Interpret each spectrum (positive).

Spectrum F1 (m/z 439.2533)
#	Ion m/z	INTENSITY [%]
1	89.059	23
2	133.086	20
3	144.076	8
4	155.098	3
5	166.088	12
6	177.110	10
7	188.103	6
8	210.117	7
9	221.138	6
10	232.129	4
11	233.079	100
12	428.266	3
Low-mass fragments fit 144.076 C5H10N3O2+, 133.086 C6H13O3+, 89.059 C4H9O2+. Observed at 191 s.

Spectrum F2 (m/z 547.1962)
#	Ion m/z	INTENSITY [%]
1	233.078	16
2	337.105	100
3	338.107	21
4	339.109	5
Candidate ion formulas, none certain: C23H35N2O11S+ (93% of fragment height). Observed at 192 s.

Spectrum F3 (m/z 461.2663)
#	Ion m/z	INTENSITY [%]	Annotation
1	89.059	100
2	102.068	6
3	131.072	8
4	133.086	88
5	134.091	11
6	144.076	31
7	155.098	13
8	166.091	44
9	177.111	55
10	178.118	6
11	188.103	36
12	199.126	7
13	210.117	39
14	221.138	35
15	232.128	20
16	233.079	17
17	243.152	11
18	249.149	7	C15H21O3+
19	251.161	50	C10H23N2O5+
20	252.163	7
21	254.141	13	C16H18N2O+•
22	450.273	11
Best ion formula, uncertain: C25H37N2O6+. A better scan would help confirm this. Confidence 0.72. Observed at 193 s.

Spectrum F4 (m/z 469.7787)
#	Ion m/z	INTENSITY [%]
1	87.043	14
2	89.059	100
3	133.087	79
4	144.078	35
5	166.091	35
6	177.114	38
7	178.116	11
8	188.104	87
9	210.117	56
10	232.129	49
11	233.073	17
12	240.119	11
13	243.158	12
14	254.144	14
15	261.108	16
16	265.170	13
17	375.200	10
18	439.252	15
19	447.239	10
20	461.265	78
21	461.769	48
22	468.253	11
Low-mass fragments fit 133.087 C6H13O3+, 89.059 C4H9O2+. Observed at 193 s.

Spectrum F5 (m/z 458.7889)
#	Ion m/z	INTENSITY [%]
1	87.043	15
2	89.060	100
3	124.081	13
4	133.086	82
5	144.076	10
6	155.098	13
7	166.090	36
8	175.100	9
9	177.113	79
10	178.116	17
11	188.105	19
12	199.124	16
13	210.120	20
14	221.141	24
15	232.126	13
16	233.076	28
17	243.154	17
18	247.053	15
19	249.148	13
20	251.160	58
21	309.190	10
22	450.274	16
Low-mass fragments fit 144.076 C5H10N3O2+, 133.086 C6H13O3+, 89.060 C4H9O2+, 87.043 C4H7O2+. Observed at 193 s.

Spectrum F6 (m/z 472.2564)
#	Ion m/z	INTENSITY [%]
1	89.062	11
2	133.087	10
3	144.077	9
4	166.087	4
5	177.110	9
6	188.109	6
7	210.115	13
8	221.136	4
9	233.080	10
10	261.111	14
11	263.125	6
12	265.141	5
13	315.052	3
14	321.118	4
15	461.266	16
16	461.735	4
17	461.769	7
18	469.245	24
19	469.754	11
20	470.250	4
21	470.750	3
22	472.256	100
Low-mass fragments fit 166.087 C9H12NO2+, 133.087 C6H13O3+. Observed at 194 s.

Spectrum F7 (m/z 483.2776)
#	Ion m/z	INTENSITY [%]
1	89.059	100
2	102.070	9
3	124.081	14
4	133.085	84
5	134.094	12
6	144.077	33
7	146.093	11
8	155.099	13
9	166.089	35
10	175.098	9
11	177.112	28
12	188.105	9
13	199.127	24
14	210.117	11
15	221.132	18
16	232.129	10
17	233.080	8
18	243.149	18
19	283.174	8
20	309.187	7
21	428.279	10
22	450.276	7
Low-mass fragments fit 89.059 C4H9O2+. Observed at 195 s.

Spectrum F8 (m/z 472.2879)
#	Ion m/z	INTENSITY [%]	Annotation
1	80.053	12
2	87.042	9
3	89.060	100	C4H9O2+
4	102.068	17
5	117.094	8
6	124.079	15
7	133.086	95	C6H13O3+
8	134.087	11
9	144.077	14
10	146.096	15	C10H12N+
11	155.097	35
12	164.104	11
13	177.112	70	C8H17O4+
14	199.127	26
15	221.136	30
16	233.079	17
17	261.108	21
18	263.120	9
19	265.143	7	C15H21O4+
20	461.264	12
21	469.251	26
22	469.752	17
The ion is C24H42NO8+. A better scan would help confirm this. Confidence 0.91. Observed at 195 s.

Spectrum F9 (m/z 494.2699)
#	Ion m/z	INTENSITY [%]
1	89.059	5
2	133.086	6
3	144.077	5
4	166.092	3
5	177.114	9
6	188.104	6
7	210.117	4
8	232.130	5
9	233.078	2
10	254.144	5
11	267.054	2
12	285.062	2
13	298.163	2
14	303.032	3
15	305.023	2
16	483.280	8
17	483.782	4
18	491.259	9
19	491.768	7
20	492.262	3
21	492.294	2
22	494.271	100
Best ion formula, uncertain: C24H41NNaO8+. Another ion of the same compound would help confirm this. Observed at 196 s.

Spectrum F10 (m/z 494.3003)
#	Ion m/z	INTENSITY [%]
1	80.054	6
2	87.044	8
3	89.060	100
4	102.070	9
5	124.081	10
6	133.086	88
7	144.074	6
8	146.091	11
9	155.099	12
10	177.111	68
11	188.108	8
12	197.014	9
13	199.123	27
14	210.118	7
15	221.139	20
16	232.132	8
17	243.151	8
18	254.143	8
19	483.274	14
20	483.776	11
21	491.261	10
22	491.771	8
Low-mass fragments fit 146.091 C5H12N3O2+, 133.086 C6H13O3+, 89.060 C4H9O2+, 87.044 C4H7O2+. Observed at 197 s.

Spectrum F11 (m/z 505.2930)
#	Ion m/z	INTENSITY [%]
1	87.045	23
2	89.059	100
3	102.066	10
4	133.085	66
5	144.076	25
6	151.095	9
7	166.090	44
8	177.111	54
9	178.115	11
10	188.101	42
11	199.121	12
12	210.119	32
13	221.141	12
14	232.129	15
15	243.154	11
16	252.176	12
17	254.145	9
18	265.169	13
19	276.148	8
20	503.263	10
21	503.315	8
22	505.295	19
Low-mass fragments fit 102.066 C3H8N3O+, 89.059 C4H9O2+. Observed at 198 s.

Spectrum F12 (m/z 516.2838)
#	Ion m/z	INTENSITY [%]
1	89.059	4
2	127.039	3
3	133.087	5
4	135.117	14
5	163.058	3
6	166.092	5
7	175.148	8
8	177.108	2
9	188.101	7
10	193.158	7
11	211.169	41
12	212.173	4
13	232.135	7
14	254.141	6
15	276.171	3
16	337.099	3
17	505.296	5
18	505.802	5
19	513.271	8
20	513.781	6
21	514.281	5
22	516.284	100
Low-mass fragments fit 135.117 C10H15+, 127.039 C6H7O3+, 89.059 C4H9O2+. Observed at 199 s.

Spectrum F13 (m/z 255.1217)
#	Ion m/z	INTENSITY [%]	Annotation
1	83.085	5	C6H11+
2	105.018	3
3	105.036	16
4	121.029	4	C7H5O2+
5	123.115	3
6	127.113	4
7	139.111	3
8	149.003	5
9	149.060	100	C9H9O2+
10	150.062	12
11	163.076	5	C10H11O2+
12	179.067	10
13	185.129	4
14	194.073	4
15	197.002	4
16	209.107	4
17	210.087	4
18	212.987	4
19	217.091	5
20	226.244	7
21	228.984	4
22	235.105	4
Likely formula C13H18O5 ([M+H]+, ion C13H19O5+). A better scan would help confirm this. Confidence 0.75. Observed at 199 s.
Ranked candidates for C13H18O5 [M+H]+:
2-[2-(2-hydroxyethoxy)ethoxy]ethyl benzoate, O=C(OCCOCCOCCO)c1ccccc1: 21%
CCOC1OC=C(C(=O)OC)C2CC=C(CO)C12: 3%
other: 76%

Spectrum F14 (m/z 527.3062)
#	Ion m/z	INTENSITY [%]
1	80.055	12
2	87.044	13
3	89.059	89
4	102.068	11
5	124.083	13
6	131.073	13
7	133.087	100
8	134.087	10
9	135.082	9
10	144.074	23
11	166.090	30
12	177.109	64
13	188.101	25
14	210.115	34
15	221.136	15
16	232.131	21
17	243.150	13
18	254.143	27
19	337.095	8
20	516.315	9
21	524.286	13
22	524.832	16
Best ion formula, uncertain: C24H47O12+. A better scan would help confirm this. Some main peaks are unassigned, so the spectrum may be mixed. Observed at 200 s.

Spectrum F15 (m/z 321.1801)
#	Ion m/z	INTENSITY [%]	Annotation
1	83.084	8
2	108.050	5
3	108.081	23	C7H10N+
4	127.095	6
5	136.075	30	C8H10NO+
6	150.092	26
7	151.094	8
8	168.102	78	C9H14NO2+
9	178.086	42	C10H12NO2+
10	196.068	4
11	196.095	27
12	197.098	4
13	274.185	4
14	275.173	24
15	293.181	20
16	294.194	4
17	303.121	5
18	303.170	100	C17H23N2O3+
19	304.178	19	C17H24N2O3+•
20	307.988	4
21	319.148	12
22	321.178	80	C17H25N2O4+ (precursor)
Likely formula C17H24N2O4 ([M+H]+, ion C17H25N2O4+). A better scan would help confirm this. Confidence 0.76. Observed at 201 s.

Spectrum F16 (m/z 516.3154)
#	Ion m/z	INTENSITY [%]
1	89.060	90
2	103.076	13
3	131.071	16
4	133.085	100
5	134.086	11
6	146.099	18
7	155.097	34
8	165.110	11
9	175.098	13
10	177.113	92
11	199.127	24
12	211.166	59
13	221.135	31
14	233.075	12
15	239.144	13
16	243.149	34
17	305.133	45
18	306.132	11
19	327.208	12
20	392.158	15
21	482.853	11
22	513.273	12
Best ion formula, uncertain: C26H46NO9+. A better scan would help confirm this. Observed at 201 s.

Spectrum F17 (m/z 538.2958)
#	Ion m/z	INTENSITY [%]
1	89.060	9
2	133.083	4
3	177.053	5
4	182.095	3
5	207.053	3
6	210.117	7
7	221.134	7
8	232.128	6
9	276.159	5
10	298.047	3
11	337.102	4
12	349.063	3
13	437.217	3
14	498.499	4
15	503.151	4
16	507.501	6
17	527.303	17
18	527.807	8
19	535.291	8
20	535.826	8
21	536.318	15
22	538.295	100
Best ion formula, uncertain: C26H45NNaO9+. Another ion of the same compound would help confirm this. Observed at 201 s.

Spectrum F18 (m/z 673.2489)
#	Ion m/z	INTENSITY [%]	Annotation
1	140.049	4
2	151.073	4
3	163.054	3
4	167.067	3
5	181.049	100	C9H9O4+
6	182.053	12
7	199.055	5
8	215.019	4	C8H7O7+
9	261.104	3
10	288.153	4
11	325.089	6
12	331.153	7	C19H23O5+
13	343.101	21	C15H19O9+
14	344.110	7
15	365.133	4
16	461.137	3
17	511.209	3
18	523.235	3
19	549.207	3
20	585.521	3
Likely formula C34H40O14 ([M+H]+, ion C34H41O14+). Likely class: Tannins. Confidence 0.82. Observed at 202 s.

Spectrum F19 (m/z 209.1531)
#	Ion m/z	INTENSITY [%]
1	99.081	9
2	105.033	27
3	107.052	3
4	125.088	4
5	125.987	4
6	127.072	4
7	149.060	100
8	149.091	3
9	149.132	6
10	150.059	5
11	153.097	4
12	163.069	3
The ion is C13H21O2+. Some main peaks are unassigned, so the spectrum may be mixed. Observed at 202 s.

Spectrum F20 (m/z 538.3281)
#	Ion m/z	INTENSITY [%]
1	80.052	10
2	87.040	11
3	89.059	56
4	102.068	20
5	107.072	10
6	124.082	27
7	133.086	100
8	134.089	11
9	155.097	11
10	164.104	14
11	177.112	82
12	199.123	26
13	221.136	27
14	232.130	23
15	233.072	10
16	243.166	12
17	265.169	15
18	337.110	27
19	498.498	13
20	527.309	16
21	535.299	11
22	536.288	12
Low-mass fragments fit 133.086 C6H13O3+, 89.059 C4H9O2+. Observed at 204 s.

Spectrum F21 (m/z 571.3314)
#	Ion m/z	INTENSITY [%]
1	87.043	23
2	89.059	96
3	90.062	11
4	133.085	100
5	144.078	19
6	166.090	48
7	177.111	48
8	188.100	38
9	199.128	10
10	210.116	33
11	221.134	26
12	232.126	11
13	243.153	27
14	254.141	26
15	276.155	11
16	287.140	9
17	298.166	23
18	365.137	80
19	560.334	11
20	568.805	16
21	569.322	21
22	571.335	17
Low-mass fragments fit 89.059 C4H9O2+, 87.043 C4H7O2+. Observed at 205 s.

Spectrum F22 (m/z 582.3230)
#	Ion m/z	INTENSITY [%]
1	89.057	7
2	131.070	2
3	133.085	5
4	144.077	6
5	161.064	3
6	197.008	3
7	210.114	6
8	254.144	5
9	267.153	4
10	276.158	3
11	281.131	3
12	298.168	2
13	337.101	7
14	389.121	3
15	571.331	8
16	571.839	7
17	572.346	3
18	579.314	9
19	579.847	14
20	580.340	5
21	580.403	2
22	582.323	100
Best ion formula, uncertain: C28H49NNaO10+. Another ion of the same compound would help confirm this. Observed at 205 s.

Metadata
Source: Homo sapiens
MS platform: maXis
Material: feces
Title: Danone fermentation study
Keywords: fecal, fermentation, fermented foods
